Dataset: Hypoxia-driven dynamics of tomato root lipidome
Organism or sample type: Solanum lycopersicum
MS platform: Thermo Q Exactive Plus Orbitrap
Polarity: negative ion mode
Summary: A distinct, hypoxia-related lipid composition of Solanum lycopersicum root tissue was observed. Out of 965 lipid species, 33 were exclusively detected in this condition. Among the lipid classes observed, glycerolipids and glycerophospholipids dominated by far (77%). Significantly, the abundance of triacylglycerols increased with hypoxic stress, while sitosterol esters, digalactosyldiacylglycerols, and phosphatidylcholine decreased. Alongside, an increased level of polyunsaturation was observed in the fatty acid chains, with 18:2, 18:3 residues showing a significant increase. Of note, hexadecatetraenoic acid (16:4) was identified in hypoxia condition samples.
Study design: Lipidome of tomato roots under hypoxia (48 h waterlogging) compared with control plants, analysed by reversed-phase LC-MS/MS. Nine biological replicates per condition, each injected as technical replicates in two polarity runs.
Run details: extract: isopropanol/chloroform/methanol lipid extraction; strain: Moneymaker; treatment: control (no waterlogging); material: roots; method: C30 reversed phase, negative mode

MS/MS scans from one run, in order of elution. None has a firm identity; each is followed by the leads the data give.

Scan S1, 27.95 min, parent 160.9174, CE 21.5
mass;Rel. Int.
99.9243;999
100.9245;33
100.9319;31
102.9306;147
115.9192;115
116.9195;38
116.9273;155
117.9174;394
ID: Reads as inorganic or metal-containing ion. Estimated probability 0.80. The spectrum may be mixed.

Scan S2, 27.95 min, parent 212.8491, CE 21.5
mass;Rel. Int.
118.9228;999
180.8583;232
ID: Reads as inorganic or metal-containing ion. Estimated probability 0.80. The spectrum may be mixed.

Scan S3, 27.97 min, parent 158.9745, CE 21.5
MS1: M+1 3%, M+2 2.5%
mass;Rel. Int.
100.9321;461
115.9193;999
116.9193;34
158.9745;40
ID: Reads as inorganic or metal-containing ion. Estimated probability 0.80.

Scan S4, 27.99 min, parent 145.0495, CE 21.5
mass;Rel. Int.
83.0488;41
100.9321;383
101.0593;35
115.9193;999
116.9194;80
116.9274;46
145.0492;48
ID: Reads as inorganic or metal-containing ion. Estimated probability 0.80. The spectrum may be mixed.

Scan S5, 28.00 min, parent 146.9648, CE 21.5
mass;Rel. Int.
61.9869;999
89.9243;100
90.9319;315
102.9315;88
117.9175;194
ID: Reads as inorganic or metal-containing ion. Estimated probability 0.65. The spectrum may be mixed.

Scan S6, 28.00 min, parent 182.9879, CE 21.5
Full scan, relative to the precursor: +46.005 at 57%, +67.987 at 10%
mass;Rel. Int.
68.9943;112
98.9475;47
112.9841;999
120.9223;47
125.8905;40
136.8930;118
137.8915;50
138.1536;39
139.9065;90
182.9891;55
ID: Reads as inorganic or metal-containing ion. A better scan would help confirm this. Estimated probability 0.78.

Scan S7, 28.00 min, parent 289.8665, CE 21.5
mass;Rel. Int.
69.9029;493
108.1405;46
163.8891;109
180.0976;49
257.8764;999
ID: Reads as inorganic or metal-containing ion. A better scan would help confirm this. Estimated probability 0.78.

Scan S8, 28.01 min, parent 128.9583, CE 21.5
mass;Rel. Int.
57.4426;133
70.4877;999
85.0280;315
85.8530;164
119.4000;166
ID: Reads as inorganic or metal-containing ion. A better scan would help confirm this. Estimated probability 0.78. The spectrum may be mixed.

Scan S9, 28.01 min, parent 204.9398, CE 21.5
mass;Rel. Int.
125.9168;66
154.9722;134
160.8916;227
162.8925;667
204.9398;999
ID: Reads as inorganic or metal-containing ion. Estimated probability 0.80.

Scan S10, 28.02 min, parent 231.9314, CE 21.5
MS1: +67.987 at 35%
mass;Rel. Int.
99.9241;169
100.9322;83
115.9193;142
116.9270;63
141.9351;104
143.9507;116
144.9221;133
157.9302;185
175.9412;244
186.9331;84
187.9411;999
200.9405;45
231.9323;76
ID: Reads as inorganic or metal-containing ion. Estimated probability 0.80.

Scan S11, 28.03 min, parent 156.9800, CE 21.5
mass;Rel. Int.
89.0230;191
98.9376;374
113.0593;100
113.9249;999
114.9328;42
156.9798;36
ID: Reads as inorganic or metal-containing ion. Estimated probability 0.80.

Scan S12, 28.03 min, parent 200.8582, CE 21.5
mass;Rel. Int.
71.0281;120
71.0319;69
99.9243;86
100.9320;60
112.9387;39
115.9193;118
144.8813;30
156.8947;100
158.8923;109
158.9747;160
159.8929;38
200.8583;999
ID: Reads as inorganic or metal-containing ion. Estimated probability 0.80.

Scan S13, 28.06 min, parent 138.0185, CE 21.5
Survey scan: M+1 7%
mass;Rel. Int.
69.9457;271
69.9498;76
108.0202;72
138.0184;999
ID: Reads as inorganic or metal-containing ion. Estimated probability 0.80.

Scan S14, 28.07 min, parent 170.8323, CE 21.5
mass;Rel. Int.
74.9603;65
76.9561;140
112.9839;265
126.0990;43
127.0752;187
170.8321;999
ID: Reads as inorganic or metal-containing ion. Estimated probability 0.80. The spectrum may be mixed.

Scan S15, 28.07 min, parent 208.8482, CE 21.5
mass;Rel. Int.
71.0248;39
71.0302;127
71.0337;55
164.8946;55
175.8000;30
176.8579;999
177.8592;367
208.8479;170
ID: Reads as inorganic or metal-containing ion. Estimated probability 0.80.
